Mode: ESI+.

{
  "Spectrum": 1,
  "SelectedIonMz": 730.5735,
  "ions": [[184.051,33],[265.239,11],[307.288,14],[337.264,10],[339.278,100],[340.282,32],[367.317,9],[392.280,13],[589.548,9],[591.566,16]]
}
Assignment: Ion formula probably C41H81NO7P+. (p = 0.75). It comes off at 6.7 min.
Assigned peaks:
392.280 C23H38NO4+

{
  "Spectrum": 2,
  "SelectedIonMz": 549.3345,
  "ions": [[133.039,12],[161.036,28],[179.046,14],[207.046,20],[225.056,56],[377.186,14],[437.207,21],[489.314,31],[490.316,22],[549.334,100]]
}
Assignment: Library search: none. Formula: undetermined. Precursor loses C2H4O2 to 489.314. It comes off at 7.0 min.

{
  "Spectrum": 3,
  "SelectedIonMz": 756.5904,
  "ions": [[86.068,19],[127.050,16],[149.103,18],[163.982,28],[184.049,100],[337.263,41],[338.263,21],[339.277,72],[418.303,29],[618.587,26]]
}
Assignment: Tentatively the lipid PE O-38:3 (C43H82NO7P, [M+H]+). It comes off at 7.6 min.

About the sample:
Sample origin: Homo sapiens
Acquired on: maXis
This injection: material: mouth rinse; method: C18 reversed-phase, positive ESI, maXis qTOF
Study: Cross Sectional CF Sputum Samples
Accession: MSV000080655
